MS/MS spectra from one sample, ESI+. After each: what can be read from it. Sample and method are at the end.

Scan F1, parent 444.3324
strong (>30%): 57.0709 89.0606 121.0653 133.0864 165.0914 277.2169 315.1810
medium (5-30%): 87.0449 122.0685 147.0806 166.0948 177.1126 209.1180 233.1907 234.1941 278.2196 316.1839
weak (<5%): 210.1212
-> Likely CC(C)(C)CC(C)(C)c1ccc(OCCOCCOCCOCCOCCO)cc1 (C24H42O6, [M+NH4]+). Likely class: Benzene and substituted derivatives. Confidence 0.76. Observed at 11.1 min.
Candidates for C24H42O6 [M+NH4]+, with the chance of each: CC(C)(C)CC(C)(C)c1ccc(OCCOCCOCCOCCOCCO)cc1 (0.76); something else (0.24)
Peaks: 315.1810 C16H27O6+ from *c1ccc(OCCOCCOCCOCCOCCO)cc1; 233.1907 C16H25O+ from *CCOc1ccc(C(C)(C)CC(C)(C)C)cc1; 209.1180 C12H17O3+; 165.0914 C10H13O2+; 147.0806 C10H11O+; 121.0653 C8H9O+; 87.0449 C4H7O2+; 57.0709 C4H9+ from *C(C)(C)C

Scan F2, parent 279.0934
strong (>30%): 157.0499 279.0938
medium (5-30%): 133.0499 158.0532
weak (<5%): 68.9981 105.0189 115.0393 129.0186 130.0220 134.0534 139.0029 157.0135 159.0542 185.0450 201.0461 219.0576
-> Best ion formula, uncertain: C18H16OP+. Observed at 11.5 min.

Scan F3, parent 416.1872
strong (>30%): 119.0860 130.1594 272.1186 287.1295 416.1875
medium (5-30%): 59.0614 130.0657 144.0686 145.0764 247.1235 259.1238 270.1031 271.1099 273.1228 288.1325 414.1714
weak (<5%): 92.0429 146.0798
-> Fragments with one fitting formula: 145.0764 C9H9N2+, 130.1594 C8H20N+, 130.0657 C9H8N+, 119.0860 C9H11+. Possible markers: 130.0657 (indole methylene). Observed at 11.9 min.

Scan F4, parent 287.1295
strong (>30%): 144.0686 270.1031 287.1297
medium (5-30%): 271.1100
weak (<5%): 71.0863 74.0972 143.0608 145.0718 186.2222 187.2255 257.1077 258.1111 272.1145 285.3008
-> Best ion formula, uncertain: C18H15N4+. Confidence 0.67. Observed at 11.2 min.
Candidates for C18H14N4 [M+H]+, with the chance of each: Nc1ccc(-c2ccc(N)c3cccnc23)c2ncccc12 (in silico) (0.11); something else (0.89)
Peaks: 287.1297 C18H15N4+ (precursor); 270.1031 C18H12N3+ (loss of NH3); 144.0686 C9H8N2+•

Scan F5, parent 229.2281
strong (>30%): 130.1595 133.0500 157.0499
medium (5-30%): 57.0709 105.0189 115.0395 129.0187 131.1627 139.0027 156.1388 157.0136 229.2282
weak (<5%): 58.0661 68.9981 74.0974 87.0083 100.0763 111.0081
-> Ion C13H29N2O+, likely [M+H]+ of C13H28N2O; structure open. Some main peaks are unassigned, so the spectrum may be mixed. Observed at 11.1 min.

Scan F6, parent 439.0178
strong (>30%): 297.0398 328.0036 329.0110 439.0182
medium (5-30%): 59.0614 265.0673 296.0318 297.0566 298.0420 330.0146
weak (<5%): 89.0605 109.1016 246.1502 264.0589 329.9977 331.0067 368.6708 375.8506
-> Ranked ion formulas (unconfirmed): C19H11N4O5S2+ (81% of fragment height). Observed at 12.2 min.

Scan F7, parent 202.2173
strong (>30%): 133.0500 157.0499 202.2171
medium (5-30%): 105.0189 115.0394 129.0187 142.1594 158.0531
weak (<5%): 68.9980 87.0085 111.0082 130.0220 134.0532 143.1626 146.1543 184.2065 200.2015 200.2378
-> Best ion formula, uncertain: C12H28NO+. The call may need more than this one scan. Some main peaks are unassigned, so the spectrum may be mixed. Observed at 10.8 min.

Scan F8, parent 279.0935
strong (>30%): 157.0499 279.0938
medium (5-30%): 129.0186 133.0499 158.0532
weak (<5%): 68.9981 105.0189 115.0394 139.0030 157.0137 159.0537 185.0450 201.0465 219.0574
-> Best ion formula, uncertain: C18H16OP+. Some main peaks are unassigned, so the spectrum may be mixed. Observed at 12.1 min.

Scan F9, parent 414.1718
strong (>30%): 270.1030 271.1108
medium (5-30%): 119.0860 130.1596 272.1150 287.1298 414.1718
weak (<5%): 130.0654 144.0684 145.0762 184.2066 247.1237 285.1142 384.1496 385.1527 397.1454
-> Fragments with one fitting formula: 130.1596 C8H20N+, 119.0860 C9H11+. Ranked ion formulas (unconfirmed): C24H26ClN3Na+ (88% of fragment height). Observed at 11.2 min.

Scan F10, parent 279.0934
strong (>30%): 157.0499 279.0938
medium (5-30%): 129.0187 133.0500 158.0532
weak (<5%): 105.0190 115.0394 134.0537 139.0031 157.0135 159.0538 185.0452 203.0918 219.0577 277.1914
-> Best ion formula, uncertain: C18H16OP+. Some main peaks are unassigned, so the spectrum may be mixed. Observed at 12.5 min.

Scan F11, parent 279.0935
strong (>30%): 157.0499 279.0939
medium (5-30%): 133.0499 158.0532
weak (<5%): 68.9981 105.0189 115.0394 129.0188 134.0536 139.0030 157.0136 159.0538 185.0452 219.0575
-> Best ion formula, uncertain: C18H16OP+. Some main peaks are unassigned, so the spectrum may be mixed. Observed at 12.9 min.

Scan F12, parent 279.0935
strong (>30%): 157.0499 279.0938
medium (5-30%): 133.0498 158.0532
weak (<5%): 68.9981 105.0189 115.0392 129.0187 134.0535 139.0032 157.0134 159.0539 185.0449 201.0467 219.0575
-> Best ion formula, uncertain: C18H16OP+. Observed at 11.0 min.

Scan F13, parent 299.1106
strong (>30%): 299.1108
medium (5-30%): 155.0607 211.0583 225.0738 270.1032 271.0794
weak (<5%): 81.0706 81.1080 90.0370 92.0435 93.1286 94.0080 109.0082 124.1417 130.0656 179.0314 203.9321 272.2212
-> Likely Triethyl citrate, CCOC(=O)CC(O)(CC(=O)OCC)C(=O)OCC (C12H20O7, [M+Na]+). Confidence 0.85. Observed at 11.3 min.
Candidates for C12H20O7 [M+Na]+, with the chance of each: Triethyl citrate, CCOC(=O)CC(O)(CC(=O)OCC)C(=O)OCC (0.85); something else (0.15)
Peaks: 299.1108 C12H20NaO7+ (precursor); 271.0794 C10H16NaO7+ (loss of C2H4); 225.0738 C9H14NaO5+ (loss of C3H6O2); 211.0583 C8H12NaO5+ (loss of C4H8O2); 179.0314 C7H8NaO4+; 81.0706 C6H9+

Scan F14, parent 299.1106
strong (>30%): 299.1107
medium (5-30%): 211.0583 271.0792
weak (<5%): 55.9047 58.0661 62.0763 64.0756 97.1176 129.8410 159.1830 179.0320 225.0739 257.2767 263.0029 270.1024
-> Likely Triethyl citrate, CCOC(=O)CC(O)(CC(=O)OCC)C(=O)OCC (C12H20O7, [M+Na]+). Confidence 0.90. Observed at 12.1 min.
Candidates for C12H20O7 [M+Na]+, with the chance of each: Triethyl citrate, CCOC(=O)CC(O)(CC(=O)OCC)C(=O)OCC (0.90); something else (0.10)
Peaks: 299.1107 C12H20NaO7+ (precursor); 271.0792 C10H16NaO7+ (loss of C2H4); 225.0739 C9H14NaO5+ (loss of C3H6O2); 211.0583 C8H12NaO5+ (loss of C4H8O2); 179.0320 C7H8NaO4+

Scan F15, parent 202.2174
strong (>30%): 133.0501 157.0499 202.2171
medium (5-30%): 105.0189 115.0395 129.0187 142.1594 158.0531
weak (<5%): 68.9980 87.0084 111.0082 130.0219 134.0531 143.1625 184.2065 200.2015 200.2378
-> Fragments with one fitting formula: 142.1594 C9H20N+. Observed at 11.2 min.

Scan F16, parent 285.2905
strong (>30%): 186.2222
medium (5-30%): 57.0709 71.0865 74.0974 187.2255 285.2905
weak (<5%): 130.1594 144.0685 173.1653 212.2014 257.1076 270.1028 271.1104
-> Best ion formula, uncertain: C17H37N2O+. Likely class: Carboxylic acids and derivatives. Confidence 0.69. Observed at 12.0 min.
Candidates for C17H36N2O [M+H]+, with the chance of each: CCCCCCCCN(CCCC)C(=O)NCCCC (in silico) (0.14); something else (0.86)
Peaks: 285.2905 C17H37N2O+ (precursor); 186.2222 C12H28N+ (loss of C5H9NO); 74.0974 C4H12N+; 71.0865 C5H11+; 57.0709 C4H9+

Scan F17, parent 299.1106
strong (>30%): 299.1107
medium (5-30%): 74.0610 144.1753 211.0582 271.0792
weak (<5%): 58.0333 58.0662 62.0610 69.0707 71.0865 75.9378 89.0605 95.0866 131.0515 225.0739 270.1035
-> Tentatively Triethyl citrate, CCOC(=O)CC(O)(CC(=O)OCC)C(=O)OCC (C12H20O7, [M+Na]+). Likely class: Carboxylic acids and derivatives. Confidence 0.69. Observed at 12.8 min.
Candidates for C12H20O7 [M+Na]+, with the chance of each: Triethyl citrate, CCOC(=O)CC(O)(CC(=O)OCC)C(=O)OCC (0.69); something else (0.31)
Peaks: 299.1107 C12H20NaO7+ (precursor); 271.0792 C10H16NaO7+ (loss of C2H4); 225.0739 C9H14NaO5+ (loss of C3H6O2); 211.0582 C8H12NaO5+ (loss of C4H8O2); 95.0866 C7H11+; 89.0605 C4H9O2+; 71.0865 C5H11+; 69.0707 C5H9+

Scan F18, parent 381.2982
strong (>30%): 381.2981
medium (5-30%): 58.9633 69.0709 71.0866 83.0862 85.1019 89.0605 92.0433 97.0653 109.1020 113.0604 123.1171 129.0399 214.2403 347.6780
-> Fragments with one fitting formula: 123.1171 C9H15+, 113.0604 C6H9O2+, 109.1020 C8H13+, 97.0653 C6H9O+, 89.0605 C4H9O2+, 85.1019 C6H13+, 83.0862 C6H11+. Possible markers: 89.0605 (polyethylene glycol unit). Observed at 12.5 min.

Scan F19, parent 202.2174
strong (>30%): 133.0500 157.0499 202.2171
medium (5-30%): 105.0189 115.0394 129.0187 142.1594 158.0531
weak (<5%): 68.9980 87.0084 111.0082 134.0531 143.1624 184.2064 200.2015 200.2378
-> Fragments with one fitting formula: 142.1594 C9H20N+. Observed at 11.7 min.

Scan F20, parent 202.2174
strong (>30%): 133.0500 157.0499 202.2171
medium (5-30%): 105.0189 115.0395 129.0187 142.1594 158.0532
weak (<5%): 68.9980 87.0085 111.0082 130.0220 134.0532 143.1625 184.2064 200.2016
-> Fragments with one fitting formula: 142.1594 C9H20N+. Observed at 12.7 min.

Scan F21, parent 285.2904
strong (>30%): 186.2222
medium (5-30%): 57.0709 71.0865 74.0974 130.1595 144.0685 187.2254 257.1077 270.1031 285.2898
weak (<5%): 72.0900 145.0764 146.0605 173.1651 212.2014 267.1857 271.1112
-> Best ion formula, uncertain: C17H37N2O+. Likely class: Carboxylic acids and derivatives. Confidence 0.69. Observed at 12.7 min.
Candidates for C17H36N2O [M+H]+, with the chance of each: CCCCCCCCN(CCCC)C(=O)NCCCC (in silico) (0.14); something else (0.86)
Peaks: 285.2898 C17H37N2O+ (precursor); 186.2222 C12H28N+ (loss of C5H9NO); 173.1651 C9H21N2O+; 130.1595 C8H20N+; 74.0974 C4H12N+; 71.0865 C5H11+; 57.0709 C4H9+

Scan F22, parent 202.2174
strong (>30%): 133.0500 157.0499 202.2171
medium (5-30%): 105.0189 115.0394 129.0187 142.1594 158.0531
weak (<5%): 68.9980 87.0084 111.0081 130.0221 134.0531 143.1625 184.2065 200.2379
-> Fragments with one fitting formula: 142.1594 C9H20N+. Observed at 12.3 min.

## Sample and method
Organism or sample type: Homo sapiens
MS platform: Q Exactive
Study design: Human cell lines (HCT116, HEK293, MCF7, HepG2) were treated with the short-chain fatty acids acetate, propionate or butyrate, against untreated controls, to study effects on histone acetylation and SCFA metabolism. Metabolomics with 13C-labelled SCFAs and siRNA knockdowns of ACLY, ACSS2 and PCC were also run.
This injection: treatment: untreated; material: cultured cells; time: 0 h
Study: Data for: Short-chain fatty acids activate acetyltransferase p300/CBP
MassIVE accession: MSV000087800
